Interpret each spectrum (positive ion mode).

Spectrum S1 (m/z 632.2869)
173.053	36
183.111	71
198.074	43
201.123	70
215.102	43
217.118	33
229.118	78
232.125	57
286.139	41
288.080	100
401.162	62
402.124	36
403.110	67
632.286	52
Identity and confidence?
No formula scored well. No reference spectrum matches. tR 2.8 min.

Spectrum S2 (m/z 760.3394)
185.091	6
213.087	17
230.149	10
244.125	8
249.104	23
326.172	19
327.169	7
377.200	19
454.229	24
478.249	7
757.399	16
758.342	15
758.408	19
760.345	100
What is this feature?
No formula scored well. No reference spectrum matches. tR 2.8 min.

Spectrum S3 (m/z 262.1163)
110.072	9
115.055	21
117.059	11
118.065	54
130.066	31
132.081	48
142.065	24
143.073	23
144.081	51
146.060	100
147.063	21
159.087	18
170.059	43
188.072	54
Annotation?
[M+H]+ of C13H15N3O3; a weak lead is Glycyl-tryptophan, NCC(=O)NC(Cc1c[nH]c2ccccc12)C(=O)O or something close to it. Class: Carboxylic acids and derivatives. Estimated probability 0.69. tR 2.8 min.
Structure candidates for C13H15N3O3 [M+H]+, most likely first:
- 69% Glycyl-tryptophan, NCC(=O)NC(Cc1c[nH]c2ccccc12)C(=O)O
- 31% not listed
Assigned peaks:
- 110.072 C5H8N3+ (loss of C8H8O3)
- 115.055 C9H7+ (loss of C4H9N3O3)
- 118.065 C8H8N+ (loss of C5H8N2O3)
- 130.066 C9H8N+ (loss of C4H8N2O3)
- 132.081 C9H10N+ (loss of C4H6N2O3)
- 142.065 C10H8N+ (loss of C3H8N2O3)
- 143.073 C10H9N+•
- 144.081 C10H10N+ (loss of C3H6N2O3)
- 146.060 C9H8NO+ (loss of C4H8N2O2)
- 188.072 C11H10NO2+ (loss of C2H6N2O)

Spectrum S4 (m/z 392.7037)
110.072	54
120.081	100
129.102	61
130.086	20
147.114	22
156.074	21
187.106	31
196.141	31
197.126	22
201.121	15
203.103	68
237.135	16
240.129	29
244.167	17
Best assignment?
By mass alone: 120.081 C8H10N+. Often a marker: 120.081 (phenylalanine immonium); isomers are possible. No formula scored well. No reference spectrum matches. tR 2.8 min.

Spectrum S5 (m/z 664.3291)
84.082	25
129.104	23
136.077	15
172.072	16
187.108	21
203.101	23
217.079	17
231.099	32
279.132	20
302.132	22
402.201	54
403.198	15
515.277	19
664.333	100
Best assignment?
By mass alone: 84.082 C5H10N+. Often a marker: 84.082 (lysine or pipecolate immonium); isomers are possible. No formula scored well. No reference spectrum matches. tR 2.8 min.

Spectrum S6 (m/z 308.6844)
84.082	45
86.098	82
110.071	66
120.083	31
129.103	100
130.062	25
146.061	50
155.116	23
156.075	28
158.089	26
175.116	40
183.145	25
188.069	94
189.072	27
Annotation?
No formula scored well. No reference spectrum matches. tR 2.8 min.

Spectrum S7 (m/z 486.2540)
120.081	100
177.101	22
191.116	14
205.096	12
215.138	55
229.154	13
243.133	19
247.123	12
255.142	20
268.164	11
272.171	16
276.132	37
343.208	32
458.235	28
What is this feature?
By mass alone: 120.081 C8H10N+. Often a marker: 120.081 (phenylalanine immonium); isomers are possible. No formula scored well. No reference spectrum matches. tR 2.8 min.

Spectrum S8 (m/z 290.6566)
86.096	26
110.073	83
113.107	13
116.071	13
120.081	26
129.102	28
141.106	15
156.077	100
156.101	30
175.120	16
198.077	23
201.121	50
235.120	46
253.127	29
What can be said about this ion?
By mass alone: 86.096 C5H12N+. Often a marker: 86.096 (leucine or isoleucine immonium); isomers are possible. No formula scored well. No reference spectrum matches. tR 2.9 min.

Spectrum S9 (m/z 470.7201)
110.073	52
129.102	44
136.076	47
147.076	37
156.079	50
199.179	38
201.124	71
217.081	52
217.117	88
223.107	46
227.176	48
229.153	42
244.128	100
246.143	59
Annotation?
By mass alone: 147.076 C5H11N2O3+. No formula scored well. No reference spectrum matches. tR 2.9 min.

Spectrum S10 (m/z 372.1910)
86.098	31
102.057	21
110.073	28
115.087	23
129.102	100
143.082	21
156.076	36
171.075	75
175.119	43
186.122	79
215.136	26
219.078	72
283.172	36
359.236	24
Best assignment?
By mass alone: 143.082 C6H11N2O2+, 115.087 C5H11N2O+. No formula scored well. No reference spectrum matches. tR 2.9 min.

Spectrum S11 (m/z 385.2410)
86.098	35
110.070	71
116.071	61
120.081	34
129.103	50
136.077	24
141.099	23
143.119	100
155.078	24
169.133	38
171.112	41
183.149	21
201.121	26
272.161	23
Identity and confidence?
By mass alone: 143.119 C7H15N2O+, 129.103 C6H13N2O+, 120.081 C8H10N+, 116.071 C5H10NO2+. Often a marker: 120.081 (phenylalanine immonium); isomers are possible. No formula scored well. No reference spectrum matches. tR 2.9 min.

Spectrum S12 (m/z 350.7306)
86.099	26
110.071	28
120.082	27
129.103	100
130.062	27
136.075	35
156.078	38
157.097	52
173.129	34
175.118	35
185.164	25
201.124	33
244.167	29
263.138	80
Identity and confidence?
By mass alone: 129.103 C6H13N2O+, 110.071 C5H8N3+. Often a marker: 110.071 (histidine immonium); isomers are possible. No formula scored well. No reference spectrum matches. tR 3.0 min.

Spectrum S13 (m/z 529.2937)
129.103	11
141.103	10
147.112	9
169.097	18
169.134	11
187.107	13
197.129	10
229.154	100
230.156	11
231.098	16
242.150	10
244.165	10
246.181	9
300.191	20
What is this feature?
By mass alone: 169.134 C9H17N2O+, 141.103 C7H13N2O+, 129.103 C6H13N2O+. No formula scored well. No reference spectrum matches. tR 3.0 min.

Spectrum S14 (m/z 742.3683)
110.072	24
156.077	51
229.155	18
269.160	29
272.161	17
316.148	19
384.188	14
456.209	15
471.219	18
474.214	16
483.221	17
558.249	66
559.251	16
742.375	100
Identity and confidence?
Candidate ion formulas, none certain: C33H57N3NaO14+ (95% of fragment height). Top candidate: [M+Na]+ of C33H57N3O14. Under C33H57N3NaO14+: assigned ions: 558.249 C19H41N3NaO14+, 456.209 C18H34NO12+, 384.188 C15H30NO10+, 316.148 C11H23N3NaO6+, 272.161 C12H22N3O4+, 269.160 C11H25O7+, 229.155 C11H21N2O3+, 156.077 C6H10N3O2+, 110.072 C5H8N3+. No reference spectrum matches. tR 3.0 min.

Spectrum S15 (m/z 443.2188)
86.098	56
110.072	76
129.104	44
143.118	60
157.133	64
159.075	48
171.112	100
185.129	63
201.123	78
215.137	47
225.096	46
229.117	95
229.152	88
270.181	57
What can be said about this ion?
By mass alone: 143.118 C7H15N2O+. No formula scored well. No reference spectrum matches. tR 3.1 min.

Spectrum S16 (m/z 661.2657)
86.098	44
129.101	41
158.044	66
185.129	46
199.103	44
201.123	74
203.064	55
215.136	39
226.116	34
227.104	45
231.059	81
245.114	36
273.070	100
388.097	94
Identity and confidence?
No formula scored well. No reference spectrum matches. tR 3.1 min.

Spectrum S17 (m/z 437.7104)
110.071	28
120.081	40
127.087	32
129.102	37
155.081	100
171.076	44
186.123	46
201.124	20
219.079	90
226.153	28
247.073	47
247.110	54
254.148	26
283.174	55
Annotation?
By mass alone: 127.087 C6H11N2O+, 120.081 C8H10N+, 110.071 C5H8N3+. Often a marker: 120.081 (phenylalanine immonium), 110.071 (histidine immonium); isomers are possible. No formula scored well. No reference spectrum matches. tR 3.1 min.

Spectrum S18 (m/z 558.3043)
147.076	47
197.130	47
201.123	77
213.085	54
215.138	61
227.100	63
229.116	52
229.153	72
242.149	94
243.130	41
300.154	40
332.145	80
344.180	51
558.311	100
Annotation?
By mass alone: 147.076 C5H11N2O3+. No formula scored well. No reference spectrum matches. tR 3.1 min.

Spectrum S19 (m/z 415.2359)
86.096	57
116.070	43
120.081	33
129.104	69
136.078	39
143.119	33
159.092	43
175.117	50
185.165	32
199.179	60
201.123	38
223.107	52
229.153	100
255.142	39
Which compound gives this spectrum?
By mass alone: 159.092 C10H11N2+, 120.081 C8H10N+, 116.070 C5H10NO2+, 86.096 C5H12N+. Often a marker: 159.092 (tryptophan immonium), 120.081 (phenylalanine immonium), 86.096 (leucine or isoleucine immonium); isomers are possible. No formula scored well. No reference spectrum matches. tR 3.4 min.

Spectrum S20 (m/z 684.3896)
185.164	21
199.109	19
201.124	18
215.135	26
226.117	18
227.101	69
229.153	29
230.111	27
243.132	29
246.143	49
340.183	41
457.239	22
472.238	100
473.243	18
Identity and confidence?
C31H54N7O10+; most likely C31H53N7O10 as [M+H]+. No structure assigned. A better scan would help confirm this. Estimated probability 0.87. tR 3.4 min.
Assigned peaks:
- 199.109 C9H15N2O3+
- 201.124 C9H17N2O3+
- 243.132 C6H19N4O6+
- 472.238 C15H34N7O10+

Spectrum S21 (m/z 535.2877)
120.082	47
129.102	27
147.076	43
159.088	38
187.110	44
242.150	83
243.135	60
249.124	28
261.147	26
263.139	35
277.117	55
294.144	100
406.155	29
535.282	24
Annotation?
By mass alone: 147.076 C5H11N2O3+. No formula scored well. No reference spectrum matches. tR 3.4 min.

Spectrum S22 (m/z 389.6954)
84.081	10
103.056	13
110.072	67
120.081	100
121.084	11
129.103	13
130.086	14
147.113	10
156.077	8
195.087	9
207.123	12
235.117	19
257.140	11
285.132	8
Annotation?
By mass alone: 147.113 C6H15N2O2+, 129.103 C6H13N2O+, 120.081 C8H10N+, 84.081 C5H10N+. Often a marker: 120.081 (phenylalanine immonium); isomers are possible. No formula scored well. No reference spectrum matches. tR 3.5 min.

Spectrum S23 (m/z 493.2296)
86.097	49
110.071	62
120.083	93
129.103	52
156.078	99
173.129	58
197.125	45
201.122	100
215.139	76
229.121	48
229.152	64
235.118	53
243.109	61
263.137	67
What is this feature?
By mass alone: 110.071 C5H8N3+, 86.097 C5H12N+. Often a marker: 110.071 (histidine immonium), 86.097 (leucine or isoleucine immonium); isomers are possible. No formula scored well. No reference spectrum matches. tR 3.5 min.

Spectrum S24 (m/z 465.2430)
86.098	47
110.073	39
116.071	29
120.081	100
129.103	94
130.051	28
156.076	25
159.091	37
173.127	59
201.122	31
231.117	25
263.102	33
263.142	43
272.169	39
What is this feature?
By mass alone: 130.051 C5H8NO3+, 129.103 C6H13N2O+, 120.081 C8H10N+, 116.071 C5H10NO2+. Often a marker: 120.081 (phenylalanine immonium); isomers are possible. No formula scored well. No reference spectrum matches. tR 3.5 min.

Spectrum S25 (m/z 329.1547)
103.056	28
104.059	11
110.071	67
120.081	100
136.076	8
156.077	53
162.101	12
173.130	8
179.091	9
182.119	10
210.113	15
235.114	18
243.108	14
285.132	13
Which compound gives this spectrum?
By mass alone: 156.077 C6H10N3O2+, 120.081 C8H10N+. Often a marker: 120.081 (phenylalanine immonium); isomers are possible. No formula scored well. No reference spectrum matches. tR 3.5 min.

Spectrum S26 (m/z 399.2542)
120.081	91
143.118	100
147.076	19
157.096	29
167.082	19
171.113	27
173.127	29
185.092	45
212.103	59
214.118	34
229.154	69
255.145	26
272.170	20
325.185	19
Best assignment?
By mass alone: 167.082 C8H11N2O2+, 147.076 C5H11N2O3+, 120.081 C8H10N+. Often a marker: 120.081 (phenylalanine immonium); isomers are possible. No formula scored well. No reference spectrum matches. tR 3.6 min.

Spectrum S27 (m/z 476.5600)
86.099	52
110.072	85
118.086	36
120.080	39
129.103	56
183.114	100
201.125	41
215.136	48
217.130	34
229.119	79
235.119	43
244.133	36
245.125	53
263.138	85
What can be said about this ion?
By mass alone: 129.103 C6H13N2O+, 118.086 C5H12NO2+, 110.072 C5H8N3+. Often a marker: 110.072 (histidine immonium); isomers are possible. No formula scored well. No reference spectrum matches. tR 3.6 min.

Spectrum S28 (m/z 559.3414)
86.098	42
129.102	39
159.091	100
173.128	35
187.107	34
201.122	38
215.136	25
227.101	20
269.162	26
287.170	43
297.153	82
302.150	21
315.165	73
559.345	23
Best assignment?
C25H47N6O8+; most likely C25H46N6O8 as [M+H]+. No structure assigned. A better scan would help confirm this. Estimated probability 0.89. tR 3.6 min.
Assigned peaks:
- 86.098 C5H12N+
- 129.102 C6H13N2O+
- 159.091 C10H11N2+
- 173.128 C8H17N2O2+
- 269.162 C12H21N4O3+
- 297.153 C8H21N6O6+
- 302.150 C16H20N3O3+
- 559.345 C25H47N6O8+ (precursor)

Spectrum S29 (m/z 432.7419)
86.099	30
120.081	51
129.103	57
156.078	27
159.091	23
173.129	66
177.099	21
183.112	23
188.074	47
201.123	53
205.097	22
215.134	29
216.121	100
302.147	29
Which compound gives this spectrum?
By mass alone: 129.103 C6H13N2O+, 120.081 C8H10N+. Often a marker: 120.081 (phenylalanine immonium); isomers are possible. No formula scored well. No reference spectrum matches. tR 3.7 min.

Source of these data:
Organism: Mus musculus
MS platform: maXis 4G
Preparation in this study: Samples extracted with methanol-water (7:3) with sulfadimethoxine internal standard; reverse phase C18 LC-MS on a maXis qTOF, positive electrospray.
Treatment: vehicle
Material: duodenum
Extract: methanol-water (7:3)
Data set: Bile acids gavage experiment
